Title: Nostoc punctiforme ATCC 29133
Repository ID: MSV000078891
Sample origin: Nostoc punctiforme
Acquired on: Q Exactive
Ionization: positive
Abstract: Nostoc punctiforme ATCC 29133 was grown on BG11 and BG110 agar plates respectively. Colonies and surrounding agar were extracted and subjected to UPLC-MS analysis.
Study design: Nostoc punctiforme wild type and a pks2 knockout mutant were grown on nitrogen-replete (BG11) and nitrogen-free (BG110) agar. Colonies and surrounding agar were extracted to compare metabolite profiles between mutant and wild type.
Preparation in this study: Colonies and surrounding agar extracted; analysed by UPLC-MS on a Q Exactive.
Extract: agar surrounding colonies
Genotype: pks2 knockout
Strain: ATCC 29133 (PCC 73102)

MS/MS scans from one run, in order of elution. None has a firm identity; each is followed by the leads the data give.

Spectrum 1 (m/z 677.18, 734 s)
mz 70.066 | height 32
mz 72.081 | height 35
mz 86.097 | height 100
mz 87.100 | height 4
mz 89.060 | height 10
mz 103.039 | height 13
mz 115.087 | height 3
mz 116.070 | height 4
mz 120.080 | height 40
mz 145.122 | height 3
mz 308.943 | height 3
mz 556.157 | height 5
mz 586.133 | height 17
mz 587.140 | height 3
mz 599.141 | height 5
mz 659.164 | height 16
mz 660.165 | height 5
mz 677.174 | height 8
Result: By mass alone: 120.080 C8H10N+, 103.039 C4H7O3+, 89.060 C4H9O2+, 86.097 C5H12N+, 72.081 C4H10N+, 70.066 C4H8N+.

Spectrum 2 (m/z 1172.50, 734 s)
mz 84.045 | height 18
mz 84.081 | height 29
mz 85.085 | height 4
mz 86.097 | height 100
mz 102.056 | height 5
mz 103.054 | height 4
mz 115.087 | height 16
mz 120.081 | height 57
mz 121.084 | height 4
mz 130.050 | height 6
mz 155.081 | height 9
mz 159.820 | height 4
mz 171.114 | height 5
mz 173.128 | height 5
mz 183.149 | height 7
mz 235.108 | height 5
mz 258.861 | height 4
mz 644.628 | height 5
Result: By mass alone: 130.050 C5H8NO3+, 120.081 C8H10N+, 115.087 C5H11N2O+, 102.056 C4H8NO2+, 86.097 C5H12N+, 84.081 C5H10N+, 84.045 C4H6NO+.

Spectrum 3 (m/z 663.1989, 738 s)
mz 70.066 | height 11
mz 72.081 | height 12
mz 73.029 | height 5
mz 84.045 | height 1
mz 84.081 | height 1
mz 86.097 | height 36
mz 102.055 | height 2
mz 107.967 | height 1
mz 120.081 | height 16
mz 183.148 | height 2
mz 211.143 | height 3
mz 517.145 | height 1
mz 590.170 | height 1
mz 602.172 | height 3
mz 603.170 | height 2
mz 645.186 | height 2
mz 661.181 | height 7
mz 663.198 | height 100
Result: By mass alone: 120.081 C8H10N+, 102.055 C4H8NO2+, 86.097 C5H12N+, 73.029 C3H5O2+, 72.081 C4H10N+, 70.066 C4H8N+.

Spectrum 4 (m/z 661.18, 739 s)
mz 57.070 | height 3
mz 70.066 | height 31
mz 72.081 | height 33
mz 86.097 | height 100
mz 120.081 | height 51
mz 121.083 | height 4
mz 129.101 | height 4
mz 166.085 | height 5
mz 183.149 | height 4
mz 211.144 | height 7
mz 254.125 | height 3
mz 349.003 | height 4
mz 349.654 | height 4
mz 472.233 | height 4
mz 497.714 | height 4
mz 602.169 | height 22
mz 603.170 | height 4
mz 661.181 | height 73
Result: By mass alone: 120.081 C8H10N+, 86.097 C5H12N+, 72.081 C4H10N+, 70.066 C4H8N+.

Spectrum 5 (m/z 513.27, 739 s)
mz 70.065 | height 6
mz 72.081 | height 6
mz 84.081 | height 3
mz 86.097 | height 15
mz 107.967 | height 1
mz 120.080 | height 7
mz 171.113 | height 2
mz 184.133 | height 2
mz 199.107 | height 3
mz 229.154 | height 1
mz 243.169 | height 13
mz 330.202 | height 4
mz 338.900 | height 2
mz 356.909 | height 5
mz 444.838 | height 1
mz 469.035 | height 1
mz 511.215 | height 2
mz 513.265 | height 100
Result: By mass alone: 120.080 C8H10N+, 86.097 C5H12N+, 84.081 C5H10N+, 72.081 C4H10N+, 70.065 C4H8N+.

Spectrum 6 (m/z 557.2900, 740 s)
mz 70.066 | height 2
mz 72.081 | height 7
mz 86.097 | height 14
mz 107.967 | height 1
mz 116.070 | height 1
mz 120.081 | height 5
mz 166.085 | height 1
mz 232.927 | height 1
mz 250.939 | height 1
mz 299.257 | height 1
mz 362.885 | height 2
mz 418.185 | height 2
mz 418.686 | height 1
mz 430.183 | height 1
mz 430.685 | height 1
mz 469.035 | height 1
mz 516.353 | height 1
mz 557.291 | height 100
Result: By mass alone: 120.081 C8H10N+, 116.070 C5H10NO2+, 86.097 C5H12N+, 72.081 C4H10N+, 70.066 C4H8N+.

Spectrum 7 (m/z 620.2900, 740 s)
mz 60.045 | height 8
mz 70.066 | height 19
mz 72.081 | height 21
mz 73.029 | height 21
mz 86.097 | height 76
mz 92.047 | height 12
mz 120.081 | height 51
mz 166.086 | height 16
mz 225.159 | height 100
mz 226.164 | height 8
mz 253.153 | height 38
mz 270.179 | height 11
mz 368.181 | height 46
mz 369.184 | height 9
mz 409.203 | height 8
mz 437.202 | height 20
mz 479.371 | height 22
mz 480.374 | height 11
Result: By mass alone: 120.081 C8H10N+, 86.097 C5H12N+, 73.029 C3H5O2+, 72.081 C4H10N+, 70.066 C4H8N+, 60.045 C2H6NO+.

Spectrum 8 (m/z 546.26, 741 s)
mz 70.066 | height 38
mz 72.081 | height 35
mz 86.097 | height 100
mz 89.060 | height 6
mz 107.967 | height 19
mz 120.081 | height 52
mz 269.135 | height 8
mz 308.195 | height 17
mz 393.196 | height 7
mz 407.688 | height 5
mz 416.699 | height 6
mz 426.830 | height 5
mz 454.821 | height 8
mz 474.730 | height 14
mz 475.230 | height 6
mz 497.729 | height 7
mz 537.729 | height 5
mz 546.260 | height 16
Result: By mass alone: 120.081 C8H10N+, 89.060 C4H9O2+, 86.097 C5H12N+, 72.081 C4H10N+, 70.066 C4H8N+.

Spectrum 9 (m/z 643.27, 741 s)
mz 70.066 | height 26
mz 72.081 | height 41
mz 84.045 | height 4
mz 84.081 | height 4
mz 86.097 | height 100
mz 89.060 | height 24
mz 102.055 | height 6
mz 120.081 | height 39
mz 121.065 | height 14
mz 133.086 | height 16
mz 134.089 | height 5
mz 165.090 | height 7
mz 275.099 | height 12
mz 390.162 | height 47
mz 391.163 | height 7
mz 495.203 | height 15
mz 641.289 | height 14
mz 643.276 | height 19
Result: By mass alone: 120.081 C8H10N+, 102.055 C4H8NO2+, 89.060 C4H9O2+, 86.097 C5H12N+, 72.081 C4H10N+, 70.066 C4H8N+.

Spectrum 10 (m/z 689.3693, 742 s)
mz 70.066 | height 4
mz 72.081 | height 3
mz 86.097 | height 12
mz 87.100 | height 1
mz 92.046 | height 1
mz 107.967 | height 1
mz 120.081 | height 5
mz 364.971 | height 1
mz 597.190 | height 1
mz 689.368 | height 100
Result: By mass alone: 120.081 C8H10N+, 86.097 C5H12N+, 72.081 C4H10N+, 70.066 C4H8N+.

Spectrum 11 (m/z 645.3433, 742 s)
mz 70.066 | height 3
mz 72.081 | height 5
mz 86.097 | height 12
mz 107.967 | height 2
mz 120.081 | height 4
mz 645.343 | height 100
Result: By mass alone: 120.081 C8H10N+, 86.097 C5H12N+, 72.081 C4H10N+, 70.066 C4H8N+.

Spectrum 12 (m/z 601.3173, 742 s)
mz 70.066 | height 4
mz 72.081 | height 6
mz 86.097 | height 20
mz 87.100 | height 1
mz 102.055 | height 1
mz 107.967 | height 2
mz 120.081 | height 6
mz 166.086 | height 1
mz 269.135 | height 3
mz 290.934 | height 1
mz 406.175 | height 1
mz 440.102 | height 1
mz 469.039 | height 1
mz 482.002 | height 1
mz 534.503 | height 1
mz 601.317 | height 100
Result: By mass alone: 120.081 C8H10N+, 86.097 C5H12N+, 72.081 C4H10N+, 70.066 C4H8N+.

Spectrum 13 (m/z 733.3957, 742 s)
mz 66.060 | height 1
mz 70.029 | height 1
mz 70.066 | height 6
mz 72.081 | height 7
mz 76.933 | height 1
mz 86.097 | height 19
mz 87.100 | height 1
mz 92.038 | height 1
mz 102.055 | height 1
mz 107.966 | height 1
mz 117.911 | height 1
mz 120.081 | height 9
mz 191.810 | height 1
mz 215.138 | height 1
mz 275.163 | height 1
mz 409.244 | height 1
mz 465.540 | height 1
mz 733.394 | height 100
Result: By mass alone: 120.081 C8H10N+, 86.097 C5H12N+, 72.081 C4H10N+, 70.066 C4H8N+.

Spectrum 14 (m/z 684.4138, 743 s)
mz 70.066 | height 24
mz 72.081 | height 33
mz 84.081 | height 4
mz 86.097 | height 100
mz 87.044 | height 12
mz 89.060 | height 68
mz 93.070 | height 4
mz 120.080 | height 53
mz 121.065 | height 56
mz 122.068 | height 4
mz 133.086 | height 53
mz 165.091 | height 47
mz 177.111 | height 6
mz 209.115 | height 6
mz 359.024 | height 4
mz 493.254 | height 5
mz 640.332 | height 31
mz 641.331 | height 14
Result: By mass alone: 120.080 C8H10N+, 89.060 C4H9O2+, 87.044 C4H7O2+, 86.097 C5H12N+, 72.081 C4H10N+, 70.066 C4H8N+.

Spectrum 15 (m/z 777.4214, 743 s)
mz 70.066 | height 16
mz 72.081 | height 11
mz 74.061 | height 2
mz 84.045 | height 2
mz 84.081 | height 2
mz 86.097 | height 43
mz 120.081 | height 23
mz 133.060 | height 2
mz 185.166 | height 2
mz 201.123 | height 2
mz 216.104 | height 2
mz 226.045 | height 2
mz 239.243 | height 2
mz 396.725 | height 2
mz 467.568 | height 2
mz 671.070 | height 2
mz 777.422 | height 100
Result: By mass alone: 120.081 C8H10N+, 86.097 C5H12N+, 72.081 C4H10N+, 70.066 C4H8N+.

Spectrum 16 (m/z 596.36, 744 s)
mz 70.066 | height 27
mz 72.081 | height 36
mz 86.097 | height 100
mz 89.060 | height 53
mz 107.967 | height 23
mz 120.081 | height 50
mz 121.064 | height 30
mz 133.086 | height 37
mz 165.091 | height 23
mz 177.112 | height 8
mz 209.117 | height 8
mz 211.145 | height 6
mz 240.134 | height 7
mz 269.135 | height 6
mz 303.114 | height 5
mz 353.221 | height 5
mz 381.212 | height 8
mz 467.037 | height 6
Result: By mass alone: 120.081 C8H10N+, 89.060 C4H9O2+, 86.097 C5H12N+, 72.081 C4H10N+, 70.066 C4H8N+.

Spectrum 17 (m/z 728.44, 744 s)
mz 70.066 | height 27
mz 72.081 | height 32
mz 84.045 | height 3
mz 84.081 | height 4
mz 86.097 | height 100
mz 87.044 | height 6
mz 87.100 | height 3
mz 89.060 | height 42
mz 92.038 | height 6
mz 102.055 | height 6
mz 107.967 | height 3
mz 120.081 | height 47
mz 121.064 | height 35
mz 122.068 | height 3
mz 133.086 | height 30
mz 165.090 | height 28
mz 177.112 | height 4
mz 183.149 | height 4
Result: By mass alone: 120.081 C8H10N+, 102.055 C4H8NO2+, 89.060 C4H9O2+, 87.044 C4H7O2+, 86.097 C5H12N+, 72.081 C4H10N+, 70.066 C4H8N+.

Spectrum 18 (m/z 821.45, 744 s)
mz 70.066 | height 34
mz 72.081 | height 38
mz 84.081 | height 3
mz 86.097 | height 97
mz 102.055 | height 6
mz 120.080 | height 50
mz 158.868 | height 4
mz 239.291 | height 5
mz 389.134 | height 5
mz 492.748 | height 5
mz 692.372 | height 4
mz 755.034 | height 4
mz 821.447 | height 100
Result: By mass alone: 120.080 C8H10N+, 102.055 C4H8NO2+, 86.097 C5H12N+, 72.081 C4H10N+, 70.066 C4H8N+.

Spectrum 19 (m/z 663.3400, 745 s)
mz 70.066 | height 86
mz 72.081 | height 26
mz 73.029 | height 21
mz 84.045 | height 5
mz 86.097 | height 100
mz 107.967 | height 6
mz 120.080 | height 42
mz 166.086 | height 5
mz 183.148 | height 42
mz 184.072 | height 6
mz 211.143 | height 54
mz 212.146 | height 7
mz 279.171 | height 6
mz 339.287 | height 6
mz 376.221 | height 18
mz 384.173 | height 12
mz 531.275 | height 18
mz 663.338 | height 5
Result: By mass alone: 120.080 C8H10N+, 86.097 C5H12N+, 84.045 C4H6NO+, 73.029 C3H5O2+, 72.081 C4H10N+, 70.066 C4H8N+.

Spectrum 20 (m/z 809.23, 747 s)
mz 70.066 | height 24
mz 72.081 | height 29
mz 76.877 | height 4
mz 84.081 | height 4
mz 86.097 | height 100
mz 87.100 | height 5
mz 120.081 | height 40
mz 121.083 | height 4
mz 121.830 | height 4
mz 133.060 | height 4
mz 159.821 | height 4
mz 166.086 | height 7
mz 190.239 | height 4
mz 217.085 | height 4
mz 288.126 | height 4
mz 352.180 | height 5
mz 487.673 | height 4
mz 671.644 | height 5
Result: By mass alone: 120.081 C8H10N+, 86.097 C5H12N+, 72.081 C4H10N+, 70.066 C4H8N+.

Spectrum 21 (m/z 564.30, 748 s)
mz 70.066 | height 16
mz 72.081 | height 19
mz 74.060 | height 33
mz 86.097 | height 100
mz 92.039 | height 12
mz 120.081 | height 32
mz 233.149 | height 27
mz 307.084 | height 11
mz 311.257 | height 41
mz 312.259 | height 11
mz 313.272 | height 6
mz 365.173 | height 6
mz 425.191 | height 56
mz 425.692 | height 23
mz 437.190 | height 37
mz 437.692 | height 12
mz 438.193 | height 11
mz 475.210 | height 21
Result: By mass alone: 120.081 C8H10N+, 86.097 C5H12N+, 74.060 C3H8NO+, 72.081 C4H10N+, 70.066 C4H8N+.

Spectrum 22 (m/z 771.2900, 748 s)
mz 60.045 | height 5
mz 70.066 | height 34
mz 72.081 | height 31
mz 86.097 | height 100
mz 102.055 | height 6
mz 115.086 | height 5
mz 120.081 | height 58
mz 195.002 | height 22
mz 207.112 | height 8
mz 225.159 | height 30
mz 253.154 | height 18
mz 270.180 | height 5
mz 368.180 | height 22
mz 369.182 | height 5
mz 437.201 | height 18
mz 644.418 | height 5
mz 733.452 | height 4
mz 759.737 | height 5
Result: By mass alone: 120.081 C8H10N+, 115.086 C5H11N2O+, 102.055 C4H8NO2+, 86.097 C5H12N+, 72.081 C4H10N+, 70.066 C4H8N+.

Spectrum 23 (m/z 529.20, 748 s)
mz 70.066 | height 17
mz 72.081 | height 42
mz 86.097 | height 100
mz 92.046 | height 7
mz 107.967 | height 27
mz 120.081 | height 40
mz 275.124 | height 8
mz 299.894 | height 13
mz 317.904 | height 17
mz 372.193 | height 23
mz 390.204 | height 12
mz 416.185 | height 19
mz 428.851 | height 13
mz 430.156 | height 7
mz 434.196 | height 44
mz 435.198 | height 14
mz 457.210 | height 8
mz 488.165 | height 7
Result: By mass alone: 120.081 C8H10N+, 86.097 C5H12N+, 72.081 C4H10N+, 70.066 C4H8N+.

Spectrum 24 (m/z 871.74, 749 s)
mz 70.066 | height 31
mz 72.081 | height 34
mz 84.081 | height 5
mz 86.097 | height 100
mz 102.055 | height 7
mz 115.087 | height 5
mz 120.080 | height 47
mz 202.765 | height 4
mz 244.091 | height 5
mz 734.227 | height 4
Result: By mass alone: 120.080 C8H10N+, 102.055 C4H8NO2+, 86.097 C5H12N+, 84.081 C5H10N+, 72.081 C4H10N+, 70.066 C4H8N+.

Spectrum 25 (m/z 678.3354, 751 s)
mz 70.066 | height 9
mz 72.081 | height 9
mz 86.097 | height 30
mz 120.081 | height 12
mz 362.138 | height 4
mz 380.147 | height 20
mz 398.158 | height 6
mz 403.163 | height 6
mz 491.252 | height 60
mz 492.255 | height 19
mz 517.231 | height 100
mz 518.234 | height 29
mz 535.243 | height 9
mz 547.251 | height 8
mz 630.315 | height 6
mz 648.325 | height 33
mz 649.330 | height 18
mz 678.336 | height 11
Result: By mass alone: 120.081 C8H10N+, 86.097 C5H12N+, 72.081 C4H10N+, 70.066 C4H8N+.
